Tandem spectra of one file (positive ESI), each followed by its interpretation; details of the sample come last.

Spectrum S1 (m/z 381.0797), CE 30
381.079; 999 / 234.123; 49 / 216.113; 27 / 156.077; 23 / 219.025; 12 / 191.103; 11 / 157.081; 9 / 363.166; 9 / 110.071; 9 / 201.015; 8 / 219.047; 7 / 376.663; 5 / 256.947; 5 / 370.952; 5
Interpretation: Ion formula probably C15H18NaO10+. This scan alone may not settle the call. RT = 506 s

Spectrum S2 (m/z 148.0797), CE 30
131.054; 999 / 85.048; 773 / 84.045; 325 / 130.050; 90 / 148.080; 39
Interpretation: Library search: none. No confident formula. Precursor loses NH3 to 131.054. RT = 507 s

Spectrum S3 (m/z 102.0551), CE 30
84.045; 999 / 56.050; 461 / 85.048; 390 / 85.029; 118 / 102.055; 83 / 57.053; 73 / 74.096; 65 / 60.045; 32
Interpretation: Ion C4H8NO2+, likely [M+H]+ of C4H7NO2; structure open. RT = 509 s.
Peak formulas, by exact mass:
- 56.050: C3H6N+
- 84.045: C4H6NO+
- 85.029: C4H5O2+
- 102.055: C4H8NO2+ (precursor)

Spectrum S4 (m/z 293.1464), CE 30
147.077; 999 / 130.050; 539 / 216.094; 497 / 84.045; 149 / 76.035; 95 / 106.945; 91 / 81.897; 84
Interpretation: Composition C10H21N4O6+; not identified further. This scan alone may not settle the call. RT = 509 s.
Peak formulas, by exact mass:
- 84.045: C4H6NO+
- 130.050: C5H8NO3+
- 147.077: C5H11N2O3+

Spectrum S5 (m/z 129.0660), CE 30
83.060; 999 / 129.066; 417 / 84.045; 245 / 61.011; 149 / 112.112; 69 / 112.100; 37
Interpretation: Ion C5H9N2O2+, likely [M+H]+ of C5H8N2O2; structure open. Class: Carboxylic acids and derivatives. RT = 511 s.
Chance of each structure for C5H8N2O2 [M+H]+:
- 2-Amino-4-cyanobutanoic acid, N#CCCC(N)C(=O)O: 13%
- 5-amino-3,4-dihydro-2H-pyrrole-2-carboxylic acid, NC1=NC(C(=O)O)CC1: 10%
- N=C1CNC(C(=O)O)C1 (in silico): 7%
- not listed: 70%
Peak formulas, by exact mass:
- 83.060: C4H7N2+
- 84.045: C4H6NO+
- 129.066: C5H9N2O2+ (precursor)

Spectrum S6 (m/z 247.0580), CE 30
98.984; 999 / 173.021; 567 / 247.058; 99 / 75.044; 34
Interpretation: [M+H]+ of C6H15O8P, probably glycero-3-phospho-(1'-glycerol), O=P(O)(OCC(O)CO)OCC(O)CO. RT = 511 s.
Chance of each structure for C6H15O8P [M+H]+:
- glycero-3-phospho-(1'-glycerol), O=P(O)(OCC(O)CO)OCC(O)CO: 72%
- O=P(O)(OCC(O)CO)OC(CO)CO: 4%
- not listed: 24%
Peak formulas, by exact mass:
- 98.984: H4O4P+
- 173.021: C3H10O6P+
- 247.058: C6H16O8P+ (precursor)

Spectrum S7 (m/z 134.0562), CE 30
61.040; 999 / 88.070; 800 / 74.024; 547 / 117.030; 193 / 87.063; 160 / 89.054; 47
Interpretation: Tentatively 2-ureidoglycine, NC(=O)NC(N)C(=O)O (C3H7N3O3, [M+H]+). RT = 512 s.
Chance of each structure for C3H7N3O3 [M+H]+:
- 2-ureidoglycine, NC(=O)NC(N)C(=O)O: 56%
- 2-(carbamoylamino)-2-hydroxyacetamide, NC(=O)NC(O)C(N)=O: 9%
- not listed: 35%
Peak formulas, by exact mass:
- 74.024: C2H4NO2+
- 117.030: C3H5N2O3+

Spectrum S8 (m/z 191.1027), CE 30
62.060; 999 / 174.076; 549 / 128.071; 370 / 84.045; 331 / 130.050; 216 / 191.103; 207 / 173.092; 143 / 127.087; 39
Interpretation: Tentatively n5-(2-hydroxyethyl)-l-glutamine, NC(CCC(=O)NCCO)C(=O)O (C7H14N2O4, [M+H]+). RT = 513 s.
Chance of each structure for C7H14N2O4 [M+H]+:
- n5-(2-hydroxyethyl)-l-glutamine, NC(CCC(=O)NCCO)C(=O)O: 65%
- 2-amino-5-(2-aminoethoxy)-5-oxopentanoic acid, NCCOC(=O)CCC(N)C(=O)O: 12%
- not listed: 23%
Peak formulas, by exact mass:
- 62.060: C2H8NO+
- 84.045: C4H6NO+
- 128.071: C6H10NO2+
- 130.050: C5H8NO3+
- 173.092: C7H13N2O3+
- 174.076: C7H12NO4+
- 191.103: C7H15N2O4+ (precursor)

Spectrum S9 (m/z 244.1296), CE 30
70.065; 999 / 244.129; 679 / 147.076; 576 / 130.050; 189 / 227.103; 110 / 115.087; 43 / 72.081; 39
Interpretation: Likely Pro-Gln, NC(=O)CCC(NC(=O)C1CCCN1)C(=O)O or a close isomer (C10H17N3O4, [M+H]+). Class: Carboxylic acids and derivatives. RT = 514 s.
Chance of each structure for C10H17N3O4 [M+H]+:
- Pro-Gln, NC(=O)CCC(NC(=O)C1CCCN1)C(=O)O: 83%
- not listed: 17%
Peak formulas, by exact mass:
- 70.065: C4H8N+
- 115.087: C5H11N2O+
- 130.050: C5H8NO3+
- 147.076: C5H11N2O3+
- 227.103: C10H15N2O4+
- 244.129: C10H18N3O4+ (precursor)

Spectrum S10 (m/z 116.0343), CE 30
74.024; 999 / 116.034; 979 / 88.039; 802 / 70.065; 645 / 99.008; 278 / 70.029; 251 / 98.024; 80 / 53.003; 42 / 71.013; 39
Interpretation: Composition C4H6NO3+; not identified further. Class: Carboxylic acids and derivatives. RT = 516 s.
Chance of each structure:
- Aspartic acid, NC(CC(=O)O)C(=O)O as [M+H-H2O]+: 30%
- 3-aminooxolane-2,5-dione, NC1CC(=O)OC1=O as [M+H]+: 8%
- not listed: 62%
Peak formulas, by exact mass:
- 53.003: C3HO+
- 70.029: C3H4NO+
- 74.024: C2H4NO2+
- 88.039: C3H6NO2+
- 98.024: C4H4NO2+
- 99.008: C4H3O3+
- 116.034: C4H6NO3+ (precursor)

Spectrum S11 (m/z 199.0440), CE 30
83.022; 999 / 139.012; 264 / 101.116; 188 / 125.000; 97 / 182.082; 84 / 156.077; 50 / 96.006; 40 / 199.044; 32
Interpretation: [M+Na]+ of C4H8N4O4, probably Allantoic acid, NC(=O)NC(NC(N)=O)C(=O)O. Class: Carboxylic acids and derivatives. RT = 516 s.
Chance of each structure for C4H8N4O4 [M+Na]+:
- Allantoic acid, NC(=O)NC(NC(N)=O)C(=O)O: 87%
- not listed: 13%
Peak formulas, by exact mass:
- 139.012: C3H4N2NaO3+
- 199.044: C4H8N4NaO4+ (precursor)

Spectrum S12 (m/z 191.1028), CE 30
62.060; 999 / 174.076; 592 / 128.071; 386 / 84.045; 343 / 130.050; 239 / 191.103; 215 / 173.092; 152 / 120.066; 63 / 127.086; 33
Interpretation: Tentatively n5-(2-hydroxyethyl)-l-glutamine, NC(CCC(=O)NCCO)C(=O)O (C7H14N2O4, [M+H]+). RT = 517 s.
Chance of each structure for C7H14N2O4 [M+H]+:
- n5-(2-hydroxyethyl)-l-glutamine, NC(CCC(=O)NCCO)C(=O)O: 65%
- 2-amino-5-(2-aminoethoxy)-5-oxopentanoic acid, NCCOC(=O)CCC(N)C(=O)O: 12%
- not listed: 23%
Peak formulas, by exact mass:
- 62.060: C2H8NO+
- 84.045: C4H6NO+
- 120.066: C4H10NO3+
- 128.071: C6H10NO2+
- 130.050: C5H8NO3+
- 173.092: C7H13N2O3+
- 174.076: C7H12NO4+
- 191.103: C7H15N2O4+ (precursor)

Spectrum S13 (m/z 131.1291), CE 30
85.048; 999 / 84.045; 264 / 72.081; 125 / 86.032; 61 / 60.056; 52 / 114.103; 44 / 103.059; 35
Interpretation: Composition C5H15N4+; not identified further. Much of the strong signal is not assigned to this ion. The spectrum may be mixed. RT = 517 s

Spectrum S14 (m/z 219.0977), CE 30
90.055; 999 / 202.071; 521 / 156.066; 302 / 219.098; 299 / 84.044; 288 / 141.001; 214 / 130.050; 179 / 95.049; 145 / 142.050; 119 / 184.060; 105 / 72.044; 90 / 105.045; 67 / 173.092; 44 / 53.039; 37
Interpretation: [M+H]+ of C8H14N2O5, probably gamma-glutamyl-beta-alanine, NC(CCC(=O)NCCC(=O)O)C(=O)O. Class: Carboxylic acids and derivatives. RT = 517 s.
Chance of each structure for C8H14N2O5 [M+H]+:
- gamma-glutamyl-beta-alanine, NC(CCC(=O)NCCC(=O)O)C(=O)O: 78%
- CC(NC(=O)CCC(N)C(=O)O)C(=O)O: 4%
- not listed: 18%
Peak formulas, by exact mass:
- 72.044: C3H6NO+
- 84.044: C4H6NO+
- 90.055: C3H8NO2+
- 95.049: C6H7O+
- 105.045: C6H5N2+
- 130.050: C5H8NO3+
- 142.050: C6H8NO3+
- 156.066: C7H10NO3+
- 173.092: C7H13N2O3+
- 184.060: C8H10NO4+
- 202.071: C8H12NO5+
- 219.098: C8H15N2O5+ (precursor)

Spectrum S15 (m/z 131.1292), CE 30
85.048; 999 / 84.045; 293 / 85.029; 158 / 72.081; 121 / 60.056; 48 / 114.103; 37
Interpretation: Composition C5H15N4+; not identified further. Much of the strong signal is not assigned to this ion. The spectrum may be mixed. RT = 521 s

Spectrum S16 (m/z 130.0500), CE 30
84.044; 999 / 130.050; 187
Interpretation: Ion C5H8NO3+, likely [M+H]+ of C5H7NO3; structure open. RT = 521 s.
Chance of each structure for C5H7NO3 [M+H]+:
- Pyroglutamic acid, O=C1CCC(C(=O)O)N1: 15%
- 2-methylidene-1,3-oxazolidine-4-carboxylic acid, C=C1NC(C(=O)O)CO1: 5%
- not listed: 80%
Peak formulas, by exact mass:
- 84.044: C4H6NO+
- 130.050: C5H8NO3+ (precursor)

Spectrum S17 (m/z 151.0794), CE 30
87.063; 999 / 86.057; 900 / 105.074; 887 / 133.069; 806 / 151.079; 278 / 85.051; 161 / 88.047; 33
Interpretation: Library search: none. No confident formula. Precursor loses H2O to 133.069, CH2O2 to 105.074, CH2O2 + H2O to 87.063. RT = 523 s

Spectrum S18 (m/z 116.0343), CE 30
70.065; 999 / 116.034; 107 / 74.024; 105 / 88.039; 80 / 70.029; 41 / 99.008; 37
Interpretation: Composition C4H6NO3+; not identified further. Much of the strong signal is not assigned to this ion. The spectrum may be mixed. RT = 523 s

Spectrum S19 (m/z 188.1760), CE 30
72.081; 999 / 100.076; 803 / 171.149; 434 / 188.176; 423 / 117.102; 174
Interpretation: Tentatively N1-Acetylspermidine, CC(=O)NCCCNCCCCN (C9H21N3O, [M+H]+). Class: Carboximidic acids and derivatives. RT = 524 s.
Chance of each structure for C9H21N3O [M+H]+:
- N1-Acetylspermidine, CC(=O)NCCCNCCCCN: 52%
- N8-Acetylspermidine, CC(=O)NCCCCNCCCN: 6%
- not listed: 42%
Peak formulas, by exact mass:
- 72.081: C4H10N+
- 100.076: C5H10NO+
- 117.102: C5H13N2O+
- 171.149: C9H19N2O+
- 188.176: C9H22N3O+ (precursor)

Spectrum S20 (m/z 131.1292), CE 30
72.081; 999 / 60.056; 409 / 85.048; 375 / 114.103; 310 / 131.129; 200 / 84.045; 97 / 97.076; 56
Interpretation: Likely Agmatine, N=C(N)NCCCCN or a close isomer (C5H14N4, [M+H]+). Class: Organonitrogen compounds. RT = 524 s.
Chance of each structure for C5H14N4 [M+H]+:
- Agmatine, N=C(N)NCCCCN: 45%
- not listed: 55%
Peak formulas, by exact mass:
- 72.081: C4H10N+
- 114.103: C5H12N3+
- 131.129: C5H15N4+ (precursor)

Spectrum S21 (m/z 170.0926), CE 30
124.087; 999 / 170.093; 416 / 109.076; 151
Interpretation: [M+H]+ of C7H11N3O2, probably 1-Methyl-L-histidine, Cn1cnc(CC(N)C(=O)O)c1. Class: Carboxylic acids and derivatives. RT = 525 s.
Chance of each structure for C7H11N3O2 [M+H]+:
- 1-Methyl-L-histidine, Cn1cnc(CC(N)C(=O)O)c1: 79%
- 3-methylhistidine, Cn1cncc1CC(N)C(=O)O: 4%
- not listed: 17%
Peak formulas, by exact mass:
- 109.076: C6H9N2+
- 124.087: C6H10N3+
- 170.093: C7H12N3O2+ (precursor)

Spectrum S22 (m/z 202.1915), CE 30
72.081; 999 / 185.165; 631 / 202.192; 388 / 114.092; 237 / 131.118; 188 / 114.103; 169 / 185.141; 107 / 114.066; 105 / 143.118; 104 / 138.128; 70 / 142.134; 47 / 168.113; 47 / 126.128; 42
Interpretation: [M+H]+ of C10H23N3O, probably N-[4-(4-aminobutylamino)butyl]acetamide, CC(=O)NCCCCNCCCCN. RT = 525 s.
Chance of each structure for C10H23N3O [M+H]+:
- N-[4-(4-aminobutylamino)butyl]acetamide, CC(=O)NCCCCNCCCCN: 72%
- not listed: 28%
Peak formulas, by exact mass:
- 72.081: C4H10N+ (*CCCCN)
- 114.092: C6H12NO+ (*CCCCNC(C)=O)
- 114.103: C5H12N3+
- 126.128: C8H16N+
- 131.118: C6H15N2O+ (*NCCCCNC(C)=O)
- 138.128: C9H16N+
- 142.134: C7H16N3+
- 143.118: C7H15N2O+ (*CNCCCCNC(C)=O)
- 185.165: C10H21N2O+
- 202.192: C10H24N3O+ (precursor)

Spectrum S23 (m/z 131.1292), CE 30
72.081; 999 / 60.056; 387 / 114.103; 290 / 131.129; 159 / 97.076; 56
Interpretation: Tentatively Agmatine, N=C(N)NCCCCN (C5H14N4, [M+H]+). RT = 528 s.
Chance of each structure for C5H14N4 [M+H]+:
- Agmatine, N=C(N)NCCCCN: 58%
- not listed: 42%
Peak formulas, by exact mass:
- 72.081: C4H10N+
- 114.103: C5H12N3+
- 131.129: C5H15N4+ (precursor)

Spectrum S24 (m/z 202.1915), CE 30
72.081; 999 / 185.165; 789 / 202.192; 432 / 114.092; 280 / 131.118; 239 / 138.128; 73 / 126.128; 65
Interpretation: [M+H]+ of C10H23N3O, probably N-[4-(4-aminobutylamino)butyl]acetamide, CC(=O)NCCCCNCCCCN. Class: Carboximidic acids and derivatives. RT = 530 s.
Chance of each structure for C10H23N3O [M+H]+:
- N-[4-(4-aminobutylamino)butyl]acetamide, CC(=O)NCCCCNCCCCN: 74%
- not listed: 26%
Peak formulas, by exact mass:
- 72.081: C4H10N+ (*CCCCN)
- 114.092: C6H12NO+ (*CCCCNC(C)=O)
- 126.128: C8H16N+
- 131.118: C6H15N2O+ (*NCCCCNC(C)=O)
- 138.128: C9H16N+
- 185.165: C10H21N2O+
- 202.192: C10H24N3O+ (precursor)

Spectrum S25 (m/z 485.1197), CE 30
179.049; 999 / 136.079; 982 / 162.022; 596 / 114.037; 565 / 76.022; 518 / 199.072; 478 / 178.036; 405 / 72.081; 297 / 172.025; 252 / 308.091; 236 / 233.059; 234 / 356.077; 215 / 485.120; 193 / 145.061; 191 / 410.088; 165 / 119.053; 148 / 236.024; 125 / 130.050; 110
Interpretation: [M+H]+ of C16H28N4O7S3; a weak lead is Sulforaphane-glutathione, C[S+]([O-])CCCCN=C(S)SCC(NC(=O)CCC(N)C(=O)O)C(=O)NCC(=O)O or something close to it. Class: Carboxylic acids and derivatives. RT = 530 s.
Chance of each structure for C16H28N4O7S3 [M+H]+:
- Sulforaphane-glutathione, C[S+]([O-])CCCCN=C(S)SCC(NC(=O)CCC(N)C(=O)O)C(=O)NCC(=O)O: 68%
- not listed: 32%
Peak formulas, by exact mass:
- 72.081: C4H10N+
- 76.022: C2H6NS+
- 114.037: C5H8NS+
- 119.053: C5H11OS+
- 130.050: C5H8NO3+
- 136.079: C5H14NOS+
- 145.061: C5H9N2O3+
- 162.022: C5H8NO3S+
- 199.072: C8H11N2O4+
- 356.077: C11H22N3O4S3+
- 410.088: C14H24N3O5S3+
- 485.120: C16H29N4O7S3+ (precursor)

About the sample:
Source: Arabidopsis thaliana
Acquired on: Thermo Q Exactive HF hybrid Orbitrap
Material: plant tissue
Method: HILIC amide, positive mode
Data set: Arabidopsis Nit1 knockout metabolomics
